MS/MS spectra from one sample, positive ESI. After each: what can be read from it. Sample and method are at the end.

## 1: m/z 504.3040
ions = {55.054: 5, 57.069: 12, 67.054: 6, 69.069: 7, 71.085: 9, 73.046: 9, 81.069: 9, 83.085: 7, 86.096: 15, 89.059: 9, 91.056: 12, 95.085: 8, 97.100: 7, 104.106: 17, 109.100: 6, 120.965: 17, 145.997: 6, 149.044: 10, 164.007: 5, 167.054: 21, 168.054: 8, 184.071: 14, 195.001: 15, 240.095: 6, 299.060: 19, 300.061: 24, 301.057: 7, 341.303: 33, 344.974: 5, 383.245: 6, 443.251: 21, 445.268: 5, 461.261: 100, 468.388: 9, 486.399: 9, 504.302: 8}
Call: Likely the lipid LPE 18:0 (C23H48NO7P, [M+Na]+). Confidence 0.74. RT = 13.7 min.
Peaks: 504.302 precursor | 461.261 C21H43NaO7P+ loss of C2H5N | 445.268 C23H42O6P+ loss of H6NNaO | 443.251 C21H41NaO6P+ loss of C2H7NO | 341.303 C21H41O3+ | 195.001 C3H9NaO6P+ | 164.007 C2H8NNaO4P+ | 145.997 C2H6NNaO3P+ | 109.100 C8H13+ | 104.106 C5H14NO+ | 97.100 C7H13+ | 95.085 C7H11+ | 89.059 C4H9O2+ | 86.096 C5H12N+ | 83.085 C6H11+ | 81.069 C6H9+ | 71.085 C5H11+ | 69.069 C5H9+ | 67.054 C5H7+ | 57.069 C4H9+ | 55.054 C4H7+

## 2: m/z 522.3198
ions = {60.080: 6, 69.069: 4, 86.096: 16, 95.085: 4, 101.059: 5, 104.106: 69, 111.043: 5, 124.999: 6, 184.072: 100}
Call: By mass alone: 104.106 C5H14NO+, 86.096 C5H12N+, 60.080 C3H10N+. No formula scored well. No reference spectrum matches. RT = 13.7 min

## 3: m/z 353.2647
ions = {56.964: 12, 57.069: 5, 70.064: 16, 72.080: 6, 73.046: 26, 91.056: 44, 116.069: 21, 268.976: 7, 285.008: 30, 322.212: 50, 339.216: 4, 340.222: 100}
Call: Reads as siloxane background ion. This scan alone may not settle the call. Confidence 0.93. RT = 13.7 min

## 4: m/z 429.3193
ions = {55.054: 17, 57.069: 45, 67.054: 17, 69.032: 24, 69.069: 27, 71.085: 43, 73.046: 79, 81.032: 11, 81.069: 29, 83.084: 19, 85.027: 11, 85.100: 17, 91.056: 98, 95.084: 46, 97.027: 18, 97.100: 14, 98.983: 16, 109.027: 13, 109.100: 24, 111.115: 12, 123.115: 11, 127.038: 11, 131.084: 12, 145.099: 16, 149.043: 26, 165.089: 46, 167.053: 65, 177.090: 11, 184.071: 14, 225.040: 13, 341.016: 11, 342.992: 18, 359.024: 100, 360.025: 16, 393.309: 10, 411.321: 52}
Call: Best ion formula, uncertain: C24H45O6+. This scan alone may not settle the call. Confidence 0.74. RT = 13.7 min.
Peaks: 177.090 C11H13O2+ | 167.053 C5H11O6+ | 165.089 C10H13O2+ | 149.043 C5H9O5+ | 145.099 C11H13+ | 131.084 C10H11+ | 127.038 C6H7O3+ | 123.115 C9H15+ | 111.115 C8H15+ | 109.100 C8H13+ | 109.027 C6H5O2+ | 97.100 C7H13+ | 97.027 C5H5O2+ | 95.084 C7H11+ | 85.100 C6H13+ | 85.027 C4H5O2+ | 83.084 C6H11+ | 81.069 C6H9+ | 81.032 C5H5O+ | 71.085 C5H11+ | 69.069 C5H9+ | 69.032 C4H5O+ | 67.054 C5H7+ | 57.069 C4H9+ | 55.054 C4H7+
Possible structures for C24H44O6 [M+H]+ (probability): Stearolac, CCCCCCCCCCCCCCCCCC(=O)OC(C)C(=O)OC(C)C(=O)O: 0.30 | none of these: 0.70

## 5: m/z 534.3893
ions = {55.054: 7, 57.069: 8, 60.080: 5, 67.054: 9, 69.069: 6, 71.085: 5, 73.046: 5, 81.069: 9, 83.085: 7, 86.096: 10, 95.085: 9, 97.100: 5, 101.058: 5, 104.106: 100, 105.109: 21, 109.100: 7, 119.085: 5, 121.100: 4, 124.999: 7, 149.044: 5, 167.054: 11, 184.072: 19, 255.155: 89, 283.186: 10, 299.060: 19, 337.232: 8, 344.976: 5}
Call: Ion formula C28H57NO6P+; adduct and structure open. RT = 13.7 min

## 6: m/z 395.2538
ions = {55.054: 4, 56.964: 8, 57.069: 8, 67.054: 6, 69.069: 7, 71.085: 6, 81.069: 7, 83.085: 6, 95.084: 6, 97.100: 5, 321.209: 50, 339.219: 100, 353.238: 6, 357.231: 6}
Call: Best ion formula, uncertain: C24H36NaO3+. This ion alone may not settle the call. Some main peaks are unassigned, so the spectrum may be mixed. RT = 13.7 min

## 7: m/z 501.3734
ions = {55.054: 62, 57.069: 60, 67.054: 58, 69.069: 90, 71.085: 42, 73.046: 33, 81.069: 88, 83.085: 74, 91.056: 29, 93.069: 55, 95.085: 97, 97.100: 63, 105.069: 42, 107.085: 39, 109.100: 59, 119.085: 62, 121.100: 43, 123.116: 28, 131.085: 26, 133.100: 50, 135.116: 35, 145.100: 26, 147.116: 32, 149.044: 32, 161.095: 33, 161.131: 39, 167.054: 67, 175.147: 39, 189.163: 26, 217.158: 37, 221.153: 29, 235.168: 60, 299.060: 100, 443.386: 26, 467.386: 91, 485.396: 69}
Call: Reads as siloxane background ion. This scan alone may not settle the call. Confidence 0.93. RT = 13.7 min

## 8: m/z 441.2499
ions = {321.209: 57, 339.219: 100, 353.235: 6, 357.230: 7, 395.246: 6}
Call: Formula candidates: C20H43O6P2+ 0.11; C21H37N4O4S+ 0.11. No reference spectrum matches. RT = 13.7 min

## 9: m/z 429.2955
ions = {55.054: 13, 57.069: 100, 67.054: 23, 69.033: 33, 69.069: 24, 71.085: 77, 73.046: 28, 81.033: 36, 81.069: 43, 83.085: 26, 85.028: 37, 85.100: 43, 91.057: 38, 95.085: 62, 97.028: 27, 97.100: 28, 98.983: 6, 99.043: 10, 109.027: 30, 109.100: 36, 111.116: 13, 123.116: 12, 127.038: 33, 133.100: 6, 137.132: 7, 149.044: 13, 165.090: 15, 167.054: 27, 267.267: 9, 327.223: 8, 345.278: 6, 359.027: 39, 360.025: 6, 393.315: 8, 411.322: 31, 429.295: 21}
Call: By mass alone: 137.132 C10H17+, 133.100 C10H13+, 127.038 C6H7O3+, 123.116 C9H15+, 111.116 C8H15+, 109.100 C8H13+, 109.027 C6H5O2+, 99.043 C5H7O2+, 97.100 C7H13+, 97.028 C5H5O2+, 95.085 C7H11+, 85.100 C6H13+, 85.028 C4H5O2+, 83.085 C6H11+, 81.069 C6H9+, 81.033 C5H5O+, 71.085 C5H11+, 69.069 C5H9+, 69.033 C4H5O+, 67.054 C5H7+, 57.069 C4H9+, 55.054 C4H7+. Formula candidates: C25H42NaO4+ 0.33. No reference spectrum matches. RT = 13.8 min

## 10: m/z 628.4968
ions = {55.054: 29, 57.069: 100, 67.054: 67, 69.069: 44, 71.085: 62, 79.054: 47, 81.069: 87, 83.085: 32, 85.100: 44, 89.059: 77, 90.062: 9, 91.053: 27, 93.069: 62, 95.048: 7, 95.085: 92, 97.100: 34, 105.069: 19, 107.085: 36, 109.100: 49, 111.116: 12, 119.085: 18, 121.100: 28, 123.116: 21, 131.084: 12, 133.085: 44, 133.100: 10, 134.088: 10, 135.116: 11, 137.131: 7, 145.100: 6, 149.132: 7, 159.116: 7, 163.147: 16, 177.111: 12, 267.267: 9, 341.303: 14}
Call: Ion C32H70NO10+, likely [M+NH4]+ of C32H66O10; structure open. Likely class: Organooxygen compounds. This scan alone may not settle the call. Confidence 0.90. RT = 13.8 min.
Peaks: 341.303 C21H41O3+ | 177.111 C8H17O4+ | 163.147 C12H19+ | 159.116 C12H15+ | 149.132 C11H17+ | 145.100 C11H13+ | 137.131 C10H17+ | 135.116 C10H15+ | 133.100 C10H13+ | 133.085 C6H13O3+ | 131.084 C10H11+ | 123.116 C9H15+ | 121.100 C9H13+ | 119.085 C9H11+ | 111.116 C8H15+ | 109.100 C8H13+ | 107.085 C8H11+ | 105.069 C8H9+ | 97.100 C7H13+ | 95.085 C7H11+ | 95.048 C6H7O+ | 93.069 C7H9+ | 91.053 C7H7+ | 89.059 C4H9O2+ | 85.100 C6H13+ | 83.085 C6H11+ | 81.069 C6H9+ | 79.054 C6H7+ | 71.085 C5H11+ | 69.069 C5H9+ | 67.054 C5H7+ | 57.069 C4H9+ | 55.054 C4H7+
Possible structures for C32H66O10 [M+NH4]+ (probability): CCCCCCCCCCCCCCOCCOCCOCCOCCOCCOCCOCCOCCOCCO: 0.40 | none of these: 0.60

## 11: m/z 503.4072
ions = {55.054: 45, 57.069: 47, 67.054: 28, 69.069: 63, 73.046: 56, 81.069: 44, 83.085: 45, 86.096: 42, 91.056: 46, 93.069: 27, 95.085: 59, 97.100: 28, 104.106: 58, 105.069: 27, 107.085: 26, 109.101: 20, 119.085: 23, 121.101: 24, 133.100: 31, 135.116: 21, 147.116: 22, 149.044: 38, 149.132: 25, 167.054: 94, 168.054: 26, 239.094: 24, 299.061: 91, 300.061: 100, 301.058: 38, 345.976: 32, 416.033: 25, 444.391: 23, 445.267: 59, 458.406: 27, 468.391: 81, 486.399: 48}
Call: Reads as siloxane background ion. Confidence 0.95. RT = 13.8 min

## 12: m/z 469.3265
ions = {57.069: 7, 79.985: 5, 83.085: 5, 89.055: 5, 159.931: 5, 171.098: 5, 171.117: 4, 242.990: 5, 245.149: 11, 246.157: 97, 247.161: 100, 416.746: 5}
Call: Ion formula C28H46NaO4+; adduct and structure open. This ion alone may not settle the call. Confidence 0.95. RT = 13.8 min.
Peaks: 245.149 C14H22NaO2+ | 171.098 C7H16NaO3+ | 83.085 C6H11+ | 57.069 C4H9+

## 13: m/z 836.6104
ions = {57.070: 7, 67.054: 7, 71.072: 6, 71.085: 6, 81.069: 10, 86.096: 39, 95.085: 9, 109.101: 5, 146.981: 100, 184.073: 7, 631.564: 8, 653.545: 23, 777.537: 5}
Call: Ion C46H88NNaO8P+, likely [M+Na]+ of C46H88NO8P; structure open. Likely class: Glycerophospholipids. Confidence 0.86. RT = 13.8 min.
Peaks: 777.537 C43H79NaO8P+ loss of C3H9N | 146.981 C2H5NaO4P+ | 109.101 C8H13+ | 95.085 C7H11+ | 86.096 C5H12N+ | 81.069 C6H9+ | 71.085 C5H11+ | 67.054 C5H7+ | 57.070 C4H9+

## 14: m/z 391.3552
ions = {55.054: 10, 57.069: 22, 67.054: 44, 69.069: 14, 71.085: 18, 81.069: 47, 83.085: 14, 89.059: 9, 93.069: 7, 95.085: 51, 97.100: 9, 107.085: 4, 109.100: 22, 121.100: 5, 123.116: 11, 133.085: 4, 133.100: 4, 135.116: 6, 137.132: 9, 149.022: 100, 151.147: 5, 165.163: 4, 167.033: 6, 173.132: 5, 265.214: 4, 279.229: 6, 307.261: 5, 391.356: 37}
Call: Ion formula C26H47O2+; adduct and structure open. Likely class: Fatty Acyls. Confidence 0.98. RT = 13.8 min.
Peaks: 391.356 precursor | 307.261 C20H35O2+ loss of C6H12 | 279.229 C18H31O2+ | 265.214 C17H29O2+ | 173.132 C13H17+ | 165.163 C12H21+ | 151.147 C11H19+ | 137.132 C10H17+ | 135.116 C10H15+ | 133.100 C10H13+ | 123.116 C9H15+ | 121.100 C9H13+ | 109.100 C8H13+ | 107.085 C8H11+ | 97.100 C7H13+ | 95.085 C7H11+ | 93.069 C7H9+ | 83.085 C6H11+ | 81.069 C6H9+ | 71.085 C5H11+ | 69.069 C5H9+ | 67.054 C5H7+ | 57.069 C4H9+ | 55.054 C4H7+

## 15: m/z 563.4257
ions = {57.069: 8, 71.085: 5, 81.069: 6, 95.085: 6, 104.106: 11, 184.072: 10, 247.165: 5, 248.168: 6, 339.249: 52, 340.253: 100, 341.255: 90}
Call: Best ion formula, uncertain: C32H60NaO6+. This ion alone may not settle the call. Some main peaks are unassigned, so the spectrum may be mixed. RT = 13.8 min

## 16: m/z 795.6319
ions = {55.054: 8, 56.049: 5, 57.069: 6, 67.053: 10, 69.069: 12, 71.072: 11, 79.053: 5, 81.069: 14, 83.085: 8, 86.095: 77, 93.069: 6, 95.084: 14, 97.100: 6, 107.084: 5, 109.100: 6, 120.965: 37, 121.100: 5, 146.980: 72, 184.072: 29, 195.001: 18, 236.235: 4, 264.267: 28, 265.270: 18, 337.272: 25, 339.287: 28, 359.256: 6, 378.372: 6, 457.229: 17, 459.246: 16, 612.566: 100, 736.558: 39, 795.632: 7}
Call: Ion C44H89N2NaO6P+, likely [M+Na]+ of C44H89N2O6P; structure open. Confidence 0.86. RT = 13.8 min.
Peaks: 795.632 precursor | 736.558 C41H80NNaO6P+ loss of C3H9N | 264.267 C18H34N+ | 236.235 C16H30N+ | 146.980 C2H5NaO4P+ | 121.100 C9H13+ | 109.100 C8H13+ | 107.084 C8H11+ | 97.100 C7H13+ | 95.084 C7H11+ | 93.069 C7H9+ | 86.095 C5H12N+ | 83.085 C6H11+ | 81.069 C6H9+ | 79.053 C6H7+ | 69.069 C5H9+ | 67.053 C5H7+ | 57.069 C4H9+ | 56.049 C3H6N+ | 55.054 C4H7+

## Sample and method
Species: Homo sapiens
Instrument: Orbitrap Fusion Lumos
Material: plasma (NIST RM 8231 suite)
Method: C18 HSS T3, positive mode
Group: suite 1 material A
Extract: cold ethanol protein precipitation
Title: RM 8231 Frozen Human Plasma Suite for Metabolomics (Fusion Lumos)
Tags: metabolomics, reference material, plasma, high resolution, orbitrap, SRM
